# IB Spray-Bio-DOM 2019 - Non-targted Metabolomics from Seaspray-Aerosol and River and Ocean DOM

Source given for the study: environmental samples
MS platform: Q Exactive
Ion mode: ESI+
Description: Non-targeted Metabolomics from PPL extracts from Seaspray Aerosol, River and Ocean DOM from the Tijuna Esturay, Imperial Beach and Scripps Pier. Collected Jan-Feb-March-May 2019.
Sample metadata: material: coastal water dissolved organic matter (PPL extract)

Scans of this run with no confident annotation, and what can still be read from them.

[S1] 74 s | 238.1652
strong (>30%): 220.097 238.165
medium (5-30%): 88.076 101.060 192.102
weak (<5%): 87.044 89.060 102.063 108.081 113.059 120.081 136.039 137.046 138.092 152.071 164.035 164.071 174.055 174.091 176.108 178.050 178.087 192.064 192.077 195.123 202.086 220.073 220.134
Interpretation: Tentative composition C10H24NO5+.

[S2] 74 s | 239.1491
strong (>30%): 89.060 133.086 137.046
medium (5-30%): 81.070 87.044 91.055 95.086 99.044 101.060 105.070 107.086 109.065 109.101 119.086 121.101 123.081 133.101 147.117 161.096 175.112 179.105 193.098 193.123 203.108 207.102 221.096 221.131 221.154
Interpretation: Small ions: 137.046 C5H5N4O+, 89.060 C4H9O2+.

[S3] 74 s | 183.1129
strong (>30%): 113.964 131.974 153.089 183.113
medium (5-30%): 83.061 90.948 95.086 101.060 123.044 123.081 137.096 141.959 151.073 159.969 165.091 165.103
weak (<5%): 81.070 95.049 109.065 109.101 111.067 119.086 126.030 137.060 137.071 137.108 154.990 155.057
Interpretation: Tentative composition C9H15N2O2+. This ion alone may not settle the call. Some main peaks are unassigned, so the spectrum may be mixed.

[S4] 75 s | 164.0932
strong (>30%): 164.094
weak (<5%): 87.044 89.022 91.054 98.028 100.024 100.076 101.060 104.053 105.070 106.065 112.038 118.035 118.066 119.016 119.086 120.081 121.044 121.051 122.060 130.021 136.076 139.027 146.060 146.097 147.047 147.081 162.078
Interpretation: C7H10N5+; most likely C7H9N5 as [M+H]+. No structure assigned.

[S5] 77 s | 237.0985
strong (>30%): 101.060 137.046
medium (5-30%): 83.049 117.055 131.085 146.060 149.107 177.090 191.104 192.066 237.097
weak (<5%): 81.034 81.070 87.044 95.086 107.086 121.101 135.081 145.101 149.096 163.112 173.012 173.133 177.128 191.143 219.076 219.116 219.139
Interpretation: [M+H]+ of C10H12N4O3; best candidate, uncertain: Didanosine, O=c1nc[nH]c2c1ncn2C1CCC(CO)O1. (p = 0.69).
Structure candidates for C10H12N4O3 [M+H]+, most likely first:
- Didanosine, O=c1nc[nH]c2c1ncn2C1CCC(CO)O1 69%
- CC1OC(n2ncc3c(=O)[nH]cnc32)CC1O 5%
- O=c1[nH]ncc2c1ncn2C1CCC(CO)O1 3%
- not listed 23%

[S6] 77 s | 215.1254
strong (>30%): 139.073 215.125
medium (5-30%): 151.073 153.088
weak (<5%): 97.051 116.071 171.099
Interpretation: [M+H]+ of C7H14N6O2; a weak lead is 2-N,4-N-bis(methoxymethyl)-1,3,5-triazine-2,4,6-triamine, COCNc1nc(N)nc(NCOC)n1 or something close to it. (p = 0.51).
Structure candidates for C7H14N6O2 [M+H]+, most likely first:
- 2-N,2-N-bis(methoxymethyl)-1,3,5-triazine-2,4,6-triamine, COCN(COC)c1nc(N)nc(N)n1 30%
- 2-N,4-N-bis(methoxymethyl)-1,3,5-triazine-2,4,6-triamine, COCNc1nc(N)nc(NCOC)n1 30%
- not listed 40%

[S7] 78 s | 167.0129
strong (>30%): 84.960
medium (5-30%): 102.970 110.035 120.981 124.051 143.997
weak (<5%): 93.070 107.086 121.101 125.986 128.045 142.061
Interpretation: Likely inorganic or metal-containing ion. (p = 0.80)

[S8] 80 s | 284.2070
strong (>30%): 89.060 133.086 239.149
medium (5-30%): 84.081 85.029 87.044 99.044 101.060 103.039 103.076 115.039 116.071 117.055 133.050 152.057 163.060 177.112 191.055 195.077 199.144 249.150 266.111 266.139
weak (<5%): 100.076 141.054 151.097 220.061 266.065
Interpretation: C12H30NO6+; most likely C12H26O6 as [M+NH4]+. No structure assigned. Likely class: Organooxygen compounds. (p = 0.87).
Structure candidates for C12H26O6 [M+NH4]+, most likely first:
- 3,6,9,12,15-Pentaoxaheptadecan-1-ol, CCOCCOCCOCCOCCOCCO 54%
- not listed 46%

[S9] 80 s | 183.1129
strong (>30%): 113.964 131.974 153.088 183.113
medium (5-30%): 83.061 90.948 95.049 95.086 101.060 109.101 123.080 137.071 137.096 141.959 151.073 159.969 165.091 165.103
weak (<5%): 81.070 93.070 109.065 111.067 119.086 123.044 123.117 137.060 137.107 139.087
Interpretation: Tentative composition C9H15N2O2+. This ion alone may not settle the call. Some main peaks are unassigned, so the spectrum may be mixed.

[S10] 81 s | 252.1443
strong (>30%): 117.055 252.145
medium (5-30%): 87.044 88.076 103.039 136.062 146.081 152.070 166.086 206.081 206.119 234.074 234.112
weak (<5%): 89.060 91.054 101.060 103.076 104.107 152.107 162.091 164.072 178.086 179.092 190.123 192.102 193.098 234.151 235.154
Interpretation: Tentative composition C10H22NO6+. This ion alone may not settle the call. (p = 0.89)

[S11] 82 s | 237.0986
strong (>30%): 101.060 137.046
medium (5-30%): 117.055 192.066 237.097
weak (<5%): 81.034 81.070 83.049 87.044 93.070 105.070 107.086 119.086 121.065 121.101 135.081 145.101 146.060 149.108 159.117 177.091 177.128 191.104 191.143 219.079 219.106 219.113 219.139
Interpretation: [M+H]+ of C10H12N4O3; best candidate, uncertain: Didanosine, O=c1nc[nH]c2c1ncn2C1CCC(CO)O1. Likely class: Purine nucleosides. (p = 0.70).
Structure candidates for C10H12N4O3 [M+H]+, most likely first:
- Didanosine, O=c1nc[nH]c2c1ncn2C1CCC(CO)O1 70%
- CC1OC(n2ncc3c(=O)[nH]cnc32)CC1O 5%
- O=c1[nH]ncc2c1ncn2C1CCC(CO)O1 3%
- not listed 22%

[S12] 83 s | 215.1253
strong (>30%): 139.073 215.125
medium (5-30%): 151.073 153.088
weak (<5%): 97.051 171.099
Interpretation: [M+H]+ of C7H14N6O2; a weak lead is 2-N,4-N-bis(methoxymethyl)-1,3,5-triazine-2,4,6-triamine, COCNc1nc(N)nc(NCOC)n1 or something close to it. (p = 0.51).
Structure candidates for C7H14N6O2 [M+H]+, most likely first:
- 2-N,2-N-bis(methoxymethyl)-1,3,5-triazine-2,4,6-triamine, COCN(COC)c1nc(N)nc(N)n1 30%
- 2-N,4-N-bis(methoxymethyl)-1,3,5-triazine-2,4,6-triamine, COCNc1nc(N)nc(NCOC)n1 30%
- not listed 40%

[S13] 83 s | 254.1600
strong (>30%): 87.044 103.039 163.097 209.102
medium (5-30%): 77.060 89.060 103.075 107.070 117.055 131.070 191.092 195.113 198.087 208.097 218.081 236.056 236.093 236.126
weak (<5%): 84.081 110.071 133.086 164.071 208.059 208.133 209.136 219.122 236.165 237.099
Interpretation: C10H24NO6+; most likely C10H20O6 as [M+NH4]+. No structure assigned. (p = 0.77)

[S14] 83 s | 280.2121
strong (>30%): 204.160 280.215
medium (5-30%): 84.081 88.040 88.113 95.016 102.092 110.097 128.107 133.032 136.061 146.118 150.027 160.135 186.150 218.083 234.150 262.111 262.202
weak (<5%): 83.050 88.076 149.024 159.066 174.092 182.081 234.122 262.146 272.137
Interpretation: Candidate ion formulas, none certain: C13H30NO5+ 0.85. If right, neutral C13H29NO5, [M+H]+. Precursor loses H2O to 262.202. Small ions: 102.092 C5H12NO+, 88.113 C5H14N+.

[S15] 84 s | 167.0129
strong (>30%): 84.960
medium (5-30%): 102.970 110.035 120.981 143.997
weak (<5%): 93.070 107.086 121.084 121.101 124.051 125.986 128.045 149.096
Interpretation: Likely inorganic or metal-containing ion. (p = 0.80)

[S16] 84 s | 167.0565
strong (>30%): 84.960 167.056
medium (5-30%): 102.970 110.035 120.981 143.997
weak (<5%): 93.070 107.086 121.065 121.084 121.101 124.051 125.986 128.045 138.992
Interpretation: Tentative composition C6H7N4O2+. Some main peaks are unassigned, so the spectrum may be mixed.

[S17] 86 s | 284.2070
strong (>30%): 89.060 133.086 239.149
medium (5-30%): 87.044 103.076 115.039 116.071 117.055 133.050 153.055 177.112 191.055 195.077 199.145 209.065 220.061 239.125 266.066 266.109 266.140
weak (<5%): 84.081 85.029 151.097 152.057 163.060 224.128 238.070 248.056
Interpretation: C12H30NO6+; most likely C12H26O6 as [M+NH4]+. No structure assigned. (p = 0.83).
Structure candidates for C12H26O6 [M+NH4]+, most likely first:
- 3,6,9,12,15-Pentaoxaheptadecan-1-ol, CCOCCOCCOCCOCCOCCO 41%
- not listed 59%

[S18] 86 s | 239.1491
strong (>30%): 89.060 133.086
medium (5-30%): 87.044 107.086 109.065 119.086 133.101 179.106 193.098 221.095 221.154
weak (<5%): 81.070 91.054 93.070 95.086 101.060 105.070 109.101 135.080 137.046 147.081 147.117 161.096 161.133 175.112 193.122 203.106 221.132
Interpretation: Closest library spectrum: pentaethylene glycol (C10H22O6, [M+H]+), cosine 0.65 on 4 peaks; too weak to name it. Candidate ion formulas, none certain: C10H23O6+ 0.62. If right, neutral C10H22O6, [M+H]+. Small ions: 89.060 C4H9O2+.

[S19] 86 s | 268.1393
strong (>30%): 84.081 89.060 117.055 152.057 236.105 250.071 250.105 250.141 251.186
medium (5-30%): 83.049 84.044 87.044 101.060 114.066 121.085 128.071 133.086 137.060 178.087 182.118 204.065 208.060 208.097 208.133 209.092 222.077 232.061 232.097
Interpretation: Tentative composition C10H22NO7+. The call may need more than this one scan.
